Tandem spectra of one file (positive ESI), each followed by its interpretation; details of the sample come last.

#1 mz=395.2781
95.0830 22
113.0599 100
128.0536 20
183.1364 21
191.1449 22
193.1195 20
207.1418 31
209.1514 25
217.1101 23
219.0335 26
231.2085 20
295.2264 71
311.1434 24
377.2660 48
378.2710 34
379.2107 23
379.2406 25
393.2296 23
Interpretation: Best ion formula, uncertain: C23H39O5+. Much of the strong signal is not assigned to this ion. RT = 4.6 min

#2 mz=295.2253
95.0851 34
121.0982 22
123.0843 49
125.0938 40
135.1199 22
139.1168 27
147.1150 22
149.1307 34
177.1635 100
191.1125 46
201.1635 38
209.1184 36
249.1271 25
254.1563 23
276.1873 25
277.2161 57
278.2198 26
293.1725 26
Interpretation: Neutral losses: H2O to 277.2161. RT = 4.7 min

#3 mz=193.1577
83.0740 16
91.0524 17 C7H7+
93.0689 30 C7H9+
105.0711 14 C8H9+ (C5H12O lost)
119.0864 21 C9H11+ (C4H10O lost)
123.0441 18
123.0773 15
135.0400 11
135.1164 100 C10H15+ (C3H6O lost)
136.1147 19
136.1306 14
137.1052 27
138.1261 18
161.0563 11
175.1489 88 C13H19+ (H2O lost)
176.1516 16
189.0862 15
193.1580 100 C13H21O+ precursor
Interpretation: C13H21O+; most likely C13H20O as [M+H]+. No structure assigned. Confidence 0.72. RT = 4.7 min.
Candidates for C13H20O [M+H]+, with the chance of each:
  Ionone, CC(=O)C=CC1C(C)=CCCC1(C)C, p=0.22
  beta-ionone, CC(=O)C=CC1=C(C)CCCC1(C)C, p=0.18
  pseudoionone, CC(=O)C=CC=C(C)CCC=C(C)C, p=0.08
  CC(=O)CCC1=C(C)C=CCC1(C)C, p=0.07
  6,8-Nonadien-2-one, 6-methyl-5-(1-methylethylidene)-, C=CC=C(C)C(CCC(C)=O)=C(C)C, p=0.07
  something else, p=0.38

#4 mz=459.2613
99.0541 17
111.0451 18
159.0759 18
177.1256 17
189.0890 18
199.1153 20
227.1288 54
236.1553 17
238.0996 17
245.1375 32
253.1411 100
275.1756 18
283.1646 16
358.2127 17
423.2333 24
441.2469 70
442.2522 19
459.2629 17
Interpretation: No annotation. RT = 4.7 min

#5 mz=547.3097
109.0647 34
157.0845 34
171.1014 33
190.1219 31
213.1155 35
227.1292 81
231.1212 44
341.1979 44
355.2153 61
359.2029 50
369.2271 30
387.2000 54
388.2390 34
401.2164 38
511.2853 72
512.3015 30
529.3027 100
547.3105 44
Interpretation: Neutral losses: H2O to 529.3027, 2 H2O to 511.2853. RT = 4.8 min

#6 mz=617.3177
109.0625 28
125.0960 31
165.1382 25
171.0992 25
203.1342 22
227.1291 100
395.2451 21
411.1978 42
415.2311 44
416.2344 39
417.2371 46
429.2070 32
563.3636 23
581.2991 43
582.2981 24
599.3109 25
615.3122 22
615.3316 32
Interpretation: Neutral losses: H2O to 599.3109, 2 H2O to 581.2991. RT = 4.8 min

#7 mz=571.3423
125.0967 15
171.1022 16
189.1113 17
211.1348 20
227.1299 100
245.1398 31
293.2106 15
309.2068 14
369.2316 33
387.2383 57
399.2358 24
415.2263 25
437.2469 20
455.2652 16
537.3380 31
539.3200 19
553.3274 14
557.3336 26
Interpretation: Neutral losses: CH4O to 539.3200. RT = 5.2 min

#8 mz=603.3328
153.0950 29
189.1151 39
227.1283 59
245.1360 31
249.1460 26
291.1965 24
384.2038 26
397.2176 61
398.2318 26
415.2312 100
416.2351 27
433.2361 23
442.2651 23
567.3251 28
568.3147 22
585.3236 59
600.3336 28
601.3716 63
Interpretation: Best ion formula, uncertain: C30H51O12+. A better scan would help confirm this. RT = 5.3 min

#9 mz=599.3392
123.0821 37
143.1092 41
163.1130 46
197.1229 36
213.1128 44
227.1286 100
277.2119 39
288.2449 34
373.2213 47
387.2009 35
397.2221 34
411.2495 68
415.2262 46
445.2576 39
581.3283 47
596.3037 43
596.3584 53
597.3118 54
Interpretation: Formula candidates: C33H47N2O8+ 0.13. Neutral losses: H2O to 581.3283. Small ions: 123.0821 C8H11O+. RT = 5.3 min

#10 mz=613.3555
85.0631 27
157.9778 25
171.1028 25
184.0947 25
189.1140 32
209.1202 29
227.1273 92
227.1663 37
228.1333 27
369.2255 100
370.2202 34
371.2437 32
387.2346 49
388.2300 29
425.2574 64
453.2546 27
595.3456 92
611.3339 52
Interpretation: Neutral losses: H2O to 595.3456. RT = 5.5 min

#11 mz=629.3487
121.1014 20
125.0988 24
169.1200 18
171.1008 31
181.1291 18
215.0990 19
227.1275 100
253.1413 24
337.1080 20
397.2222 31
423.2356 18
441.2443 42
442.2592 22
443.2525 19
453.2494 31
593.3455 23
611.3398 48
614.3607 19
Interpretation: Formula candidates: C37H46FN4O4+ 0.79. If right, neutral C37H45FN4O4, [M+H]+. If C37H46FN4O4+: assigned ions: 611.3398 C37H44FN4O3+, 443.2525 C29H32FN2O+, 215.0990 C13H12FN2+, 181.1291 C5H17N4O3+, 171.1008 C9H15O3+. Neutral losses: H2O to 611.3398. RT = 5.5 min

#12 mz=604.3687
140.0663 18
189.1122 36 C9H17O4+
213.1174 21
217.1454 24 C11H21O4+
227.1274 100 C12H19O4+
259.1688 20 C17H23O2+
337.1071 23
359.1924 24 C14H31O10+
387.2423 22 C20H35O7+
397.2189 30 C21H33O7+
399.2420 44 C21H35O7+
415.2338 34 C21H35O8+
426.2472 19 C22H36NO7+
566.3382 18
567.3159 23
567.3481 27
587.3501 22
602.3768 30
Interpretation: Best ion formula, uncertain: C30H54NO11+. Another ion of the same compound would help confirm this. Confidence 0.81. RT = 5.6 min

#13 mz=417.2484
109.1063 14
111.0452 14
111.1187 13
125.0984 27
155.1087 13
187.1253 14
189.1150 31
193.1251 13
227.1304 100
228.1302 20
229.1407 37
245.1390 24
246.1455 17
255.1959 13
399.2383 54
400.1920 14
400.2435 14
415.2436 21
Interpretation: Best ion formula, uncertain: C21H37O8+. RT = 5.6 min

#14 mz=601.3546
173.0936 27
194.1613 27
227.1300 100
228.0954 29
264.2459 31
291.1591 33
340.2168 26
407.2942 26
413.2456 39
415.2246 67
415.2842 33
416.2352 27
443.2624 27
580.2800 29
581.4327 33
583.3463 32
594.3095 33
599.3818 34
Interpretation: Neutral losses: H2O to 583.3463. RT = 5.7 min

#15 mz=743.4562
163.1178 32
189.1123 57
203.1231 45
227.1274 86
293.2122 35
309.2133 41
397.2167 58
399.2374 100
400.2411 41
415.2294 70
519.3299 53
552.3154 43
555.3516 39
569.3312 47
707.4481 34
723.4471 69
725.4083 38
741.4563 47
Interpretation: Neutral losses: HF to 723.4471. RT = 5.9 min

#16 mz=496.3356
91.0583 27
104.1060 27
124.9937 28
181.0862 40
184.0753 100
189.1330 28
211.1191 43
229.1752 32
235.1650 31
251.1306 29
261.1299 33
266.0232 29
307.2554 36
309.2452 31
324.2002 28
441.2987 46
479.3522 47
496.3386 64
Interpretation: Best ion formula, uncertain: C24H51NO7P+. A better scan would help confirm this. RT = 6.0 min

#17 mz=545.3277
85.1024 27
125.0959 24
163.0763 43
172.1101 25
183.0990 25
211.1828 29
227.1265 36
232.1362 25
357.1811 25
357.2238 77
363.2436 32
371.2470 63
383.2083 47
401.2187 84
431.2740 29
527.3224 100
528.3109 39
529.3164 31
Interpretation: Neutral losses: H2O to 527.3224. Small ions: 85.1024 C6H13+. RT = 6.2 min

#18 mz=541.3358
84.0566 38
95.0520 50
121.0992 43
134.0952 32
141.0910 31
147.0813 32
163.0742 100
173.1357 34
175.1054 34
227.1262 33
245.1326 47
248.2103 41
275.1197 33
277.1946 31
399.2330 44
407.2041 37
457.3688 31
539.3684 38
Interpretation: Best ion formula, uncertain: C29H49O9+. Another ion of the same compound would help confirm this. Much of the strong signal is not assigned to this ion. RT = 6.3 min

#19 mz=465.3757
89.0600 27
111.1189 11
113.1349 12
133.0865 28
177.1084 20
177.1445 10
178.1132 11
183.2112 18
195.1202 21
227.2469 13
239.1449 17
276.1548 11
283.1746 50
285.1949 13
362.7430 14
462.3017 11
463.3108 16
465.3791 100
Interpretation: Best ion formula, uncertain: C25H53O7+. A better scan would help confirm this. RT = 6.7 min

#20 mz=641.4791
89.0612 17 C4H9O2+
117.0908 11 C6H13O2+
133.0867 37 C6H13O3+
137.1326 18 C10H17+
177.1118 40 C8H17O4+
183.2126 14 C13H27+
221.1369 9 C10H21O5+
239.1469 9 C10H23O6+
265.1658 10 C12H25O6+
283.1778 10 C12H27O7+
316.2910 14
325.1970 13
337.1024 10
421.3495 13 C23H49O6+
453.3383 10 C23H49O8+
459.2799 14 C20H43O11+
623.4332 13
641.4828 100 C33H69O11+ precursor
Interpretation: Best ion formula, uncertain: C33H69O11+. A better scan would help confirm this. Confidence 0.70. RT = 6.7 min.
Candidates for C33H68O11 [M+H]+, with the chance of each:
  C13-Alcohol-10-ethoxylate, CCCCCCCCCCCCCOCCOCCOCCOCCOCCOCCOCCOCCOCCOCCO, p=0.13
  something else, p=0.87

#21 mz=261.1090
95.0847 20
127.1107 33 C8H15O+
225.1375 26
242.2470 18
261.1078 100 C13H18NaO4+ precursor
Interpretation: Best ion formula, uncertain: C13H18NaO4+. Confidence 0.54. RT = 7.0 min

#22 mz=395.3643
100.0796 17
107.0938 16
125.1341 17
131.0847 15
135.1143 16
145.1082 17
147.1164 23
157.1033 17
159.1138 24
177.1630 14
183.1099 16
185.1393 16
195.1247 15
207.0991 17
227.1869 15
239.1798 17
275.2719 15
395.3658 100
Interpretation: Best ion formula, uncertain: C29H47+. A better scan would help confirm this. Much of the strong signal is not assigned to this ion. RT = 7.1 min

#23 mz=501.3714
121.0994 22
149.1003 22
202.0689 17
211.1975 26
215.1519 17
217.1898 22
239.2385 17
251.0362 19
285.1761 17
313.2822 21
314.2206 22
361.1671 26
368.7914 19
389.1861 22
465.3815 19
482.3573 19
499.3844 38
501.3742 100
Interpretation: Best ion formula, uncertain: C26H54NaO7+. Another ion of the same compound would help confirm this. Much of the strong signal is not assigned to this ion. RT = 7.1 min

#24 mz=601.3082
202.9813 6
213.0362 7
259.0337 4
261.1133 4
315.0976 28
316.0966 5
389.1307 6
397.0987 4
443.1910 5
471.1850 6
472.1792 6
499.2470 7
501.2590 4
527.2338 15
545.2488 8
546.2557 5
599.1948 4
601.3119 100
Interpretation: Neutral losses: C4H8 to 545.2488. RT = 7.4 min

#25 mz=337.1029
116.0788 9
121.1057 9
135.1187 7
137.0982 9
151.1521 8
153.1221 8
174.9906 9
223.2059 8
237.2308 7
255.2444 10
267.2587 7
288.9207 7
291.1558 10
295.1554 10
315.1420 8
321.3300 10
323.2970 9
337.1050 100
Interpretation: Best ion formula, uncertain: C18H18NaO5+. Another ion of the same compound would help confirm this. RT = 7.6 min

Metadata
MS platform: maXis
This injection: method: reverse phase C18, positive ESI, Maxis Impact II; run type: blank
Dataset: Lululemon clothes study
Keywords: clothes, beauty
